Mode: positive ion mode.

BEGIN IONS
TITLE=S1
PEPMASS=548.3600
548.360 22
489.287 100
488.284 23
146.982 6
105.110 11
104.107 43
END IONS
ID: Tentative composition C26H54NNaO7P+. What was isolated is the M+2 isotope of that ion. Elutes at 9.2 min.

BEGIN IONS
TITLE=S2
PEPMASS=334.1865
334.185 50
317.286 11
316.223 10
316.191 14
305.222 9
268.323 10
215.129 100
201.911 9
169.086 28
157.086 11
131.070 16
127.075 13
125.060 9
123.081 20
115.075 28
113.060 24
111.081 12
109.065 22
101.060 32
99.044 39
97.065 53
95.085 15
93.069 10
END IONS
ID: Tentative composition C15H28NO7+. The call may need more than this one scan. Estimated probability 0.81. Elutes at 9.2 min.
Annotated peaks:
334.185 C15H28NO7+ precursor
215.129 C11H19O4+
169.086 C9H13O3+
157.086 C8H13O3+
131.070 C6H11O3+
127.075 C7H11O2+
125.060 C7H9O2+
123.081 C8H11O+
115.075 C6H11O2+
113.060 C6H9O2+
111.081 C7H11O+
109.065 C7H9O+
101.060 C5H9O2+
99.044 C5H7O2+
97.065 C6H9O+
95.085 C7H11+

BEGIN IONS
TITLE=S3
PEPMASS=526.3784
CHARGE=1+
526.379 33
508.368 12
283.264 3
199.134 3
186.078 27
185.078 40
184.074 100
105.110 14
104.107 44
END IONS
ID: Composition C26H55NO7P+; not identified further. Class: Glycerophospholipids. What was isolated is the M+2 isotope of that ion. Estimated probability 0.98. Elutes at 9.3 min.

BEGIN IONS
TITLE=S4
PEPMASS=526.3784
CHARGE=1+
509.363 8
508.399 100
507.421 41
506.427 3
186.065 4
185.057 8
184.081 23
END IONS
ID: Tentative composition C26H55NO7P+. What was isolated is the M+2 isotope of that ion. Elutes at 9.3 min.

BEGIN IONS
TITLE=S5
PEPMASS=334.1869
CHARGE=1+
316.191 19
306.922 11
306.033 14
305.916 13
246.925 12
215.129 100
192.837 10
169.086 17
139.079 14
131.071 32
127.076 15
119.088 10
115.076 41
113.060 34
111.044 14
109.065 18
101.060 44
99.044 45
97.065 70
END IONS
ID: Tentative composition C15H28NO7+. The call may need more than this one scan. Estimated probability 0.79. Elutes at 9.4 min.
Annotated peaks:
215.129 C11H19O4+
169.086 C9H13O3+
131.071 C6H11O3+
127.076 C7H11O2+
115.076 C6H11O2+
113.060 C6H9O2+
111.044 C6H7O2+
109.065 C7H9O+
101.060 C5H9O2+
99.044 C5H7O2+
97.065 C6H9O+

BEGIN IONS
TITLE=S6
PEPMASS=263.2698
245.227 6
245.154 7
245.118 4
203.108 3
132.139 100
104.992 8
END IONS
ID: Tentative composition C14H35N2O2+. Estimated probability 0.74. Elutes at 9.4 min.
Annotated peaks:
132.139 C7H18NO+

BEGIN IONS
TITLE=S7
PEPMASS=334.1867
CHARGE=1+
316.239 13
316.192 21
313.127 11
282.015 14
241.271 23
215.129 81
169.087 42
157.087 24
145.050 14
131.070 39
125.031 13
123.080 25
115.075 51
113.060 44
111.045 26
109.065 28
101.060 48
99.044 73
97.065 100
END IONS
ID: Tentative composition C15H28NO7+. The call may need more than this one scan. Estimated probability 0.80. Elutes at 9.5 min.
Annotated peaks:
215.129 C11H19O4+
169.087 C9H13O3+
157.087 C8H13O3+
145.050 C6H9O4+
131.070 C6H11O3+
123.080 C8H11O+
115.075 C6H11O2+
113.060 C6H9O2+
111.045 C6H7O2+
109.065 C7H9O+
101.060 C5H9O2+
99.044 C5H7O2+
97.065 C6H9O+

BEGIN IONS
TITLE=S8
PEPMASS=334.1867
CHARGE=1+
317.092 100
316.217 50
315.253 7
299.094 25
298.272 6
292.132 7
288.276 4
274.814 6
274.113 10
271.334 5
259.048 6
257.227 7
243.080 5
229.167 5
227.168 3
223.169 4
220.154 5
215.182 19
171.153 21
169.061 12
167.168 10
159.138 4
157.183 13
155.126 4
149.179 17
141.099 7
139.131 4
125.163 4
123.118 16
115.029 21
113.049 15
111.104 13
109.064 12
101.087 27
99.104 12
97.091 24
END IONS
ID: Low-mass fragments fit 169.061 C7H9N2O3+, 123.118 C9H15+. Elutes at 9.5 min.

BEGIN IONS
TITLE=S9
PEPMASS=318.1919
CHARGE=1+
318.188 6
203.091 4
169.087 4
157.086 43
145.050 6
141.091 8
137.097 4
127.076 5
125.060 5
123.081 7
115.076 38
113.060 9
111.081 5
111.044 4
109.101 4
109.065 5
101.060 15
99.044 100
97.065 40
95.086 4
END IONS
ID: Likely formula C15H24O6 ([M+NH4]+, ion C15H28NO6+). Estimated probability 0.87. Elutes at 9.6 min.
Chance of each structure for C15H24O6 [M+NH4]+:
CC=COC1C(C2COC(C)(C)O2)OC2OC(C)(C)OC21, p=0.11
other, p=0.89
Annotated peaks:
169.087 C9H13O3+
157.086 C8H13O3+
145.050 C6H9O4+
141.091 C8H13O2+
127.076 C7H11O2+
125.060 C7H9O2+
123.081 C8H11O+
115.076 C6H11O2+
113.060 C6H9O2+
111.081 C7H11O+
111.044 C6H7O2+
109.065 C7H9O+
101.060 C5H9O2+
99.044 C5H7O2+
97.065 C6H9O+
95.086 C7H11+

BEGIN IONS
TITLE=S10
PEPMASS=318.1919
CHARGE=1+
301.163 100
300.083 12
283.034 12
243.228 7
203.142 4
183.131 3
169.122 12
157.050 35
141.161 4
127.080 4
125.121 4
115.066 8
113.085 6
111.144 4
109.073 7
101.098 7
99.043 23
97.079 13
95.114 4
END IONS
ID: Tentative composition C15H28NO6+. This scan alone may not settle the call. Elutes at 9.6 min.

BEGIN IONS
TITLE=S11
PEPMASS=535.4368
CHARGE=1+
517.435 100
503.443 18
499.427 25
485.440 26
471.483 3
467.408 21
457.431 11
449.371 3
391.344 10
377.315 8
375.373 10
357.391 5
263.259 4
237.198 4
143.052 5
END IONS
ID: Tentative composition C33H59O5+. This scan alone may not settle the call. Much of the strong signal is not assigned to this ion. Elutes at 9.6 min.

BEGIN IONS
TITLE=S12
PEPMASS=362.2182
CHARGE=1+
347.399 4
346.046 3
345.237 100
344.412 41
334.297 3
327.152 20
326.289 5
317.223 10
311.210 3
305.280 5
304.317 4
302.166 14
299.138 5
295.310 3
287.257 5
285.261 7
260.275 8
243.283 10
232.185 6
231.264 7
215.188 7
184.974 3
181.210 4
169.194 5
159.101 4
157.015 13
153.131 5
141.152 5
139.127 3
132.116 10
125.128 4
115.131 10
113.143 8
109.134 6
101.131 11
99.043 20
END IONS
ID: Composition C17H32NO7+; not identified further. This scan alone may not settle the call. Much of the strong signal is not assigned to this ion. Elutes at 9.6 min.

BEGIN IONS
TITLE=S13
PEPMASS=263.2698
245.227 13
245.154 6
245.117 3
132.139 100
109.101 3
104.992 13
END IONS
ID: Tentative composition C14H35N2O2+. Estimated probability 0.74. Elutes at 9.6 min.
Annotated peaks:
132.139 C7H18NO+

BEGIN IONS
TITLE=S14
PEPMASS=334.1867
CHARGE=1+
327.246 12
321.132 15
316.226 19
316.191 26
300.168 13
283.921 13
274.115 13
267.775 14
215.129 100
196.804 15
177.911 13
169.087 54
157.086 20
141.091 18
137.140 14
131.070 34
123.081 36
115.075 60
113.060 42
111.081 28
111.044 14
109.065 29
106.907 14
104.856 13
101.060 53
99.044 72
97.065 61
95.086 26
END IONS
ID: Likely formula C15H24O7 ([M+NH4]+, ion C15H28NO7+). This scan alone may not settle the call. Estimated probability 0.70. Elutes at 9.7 min.
Annotated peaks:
215.129 C11H19O4+
169.087 C9H13O3+
157.086 C8H13O3+
141.091 C8H13O2+
131.070 C6H11O3+
123.081 C8H11O+
115.075 C6H11O2+
113.060 C6H9O2+
111.081 C7H11O+
111.044 C6H7O2+
109.065 C7H9O+
101.060 C5H9O2+
99.044 C5H7O2+
97.065 C6H9O+
95.086 C7H11+

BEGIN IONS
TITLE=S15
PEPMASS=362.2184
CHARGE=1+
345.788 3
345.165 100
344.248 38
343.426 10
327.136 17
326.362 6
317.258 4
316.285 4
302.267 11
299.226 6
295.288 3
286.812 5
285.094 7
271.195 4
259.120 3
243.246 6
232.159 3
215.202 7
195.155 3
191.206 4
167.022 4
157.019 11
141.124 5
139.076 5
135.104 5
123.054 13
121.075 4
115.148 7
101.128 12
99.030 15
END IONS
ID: Tentative composition C17H32NO7+. This scan alone may not settle the call. Much of the strong signal is not assigned to this ion. Elutes at 9.8 min.

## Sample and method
Species: Homo sapiens
Instrument: LTQ Velos ETD
Study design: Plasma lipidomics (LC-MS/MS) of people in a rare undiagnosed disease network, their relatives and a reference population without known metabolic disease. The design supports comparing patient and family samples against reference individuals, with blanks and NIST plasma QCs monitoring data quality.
Material: blood plasma
Method: LC-MS/MS lipidomics positive mode
Clinical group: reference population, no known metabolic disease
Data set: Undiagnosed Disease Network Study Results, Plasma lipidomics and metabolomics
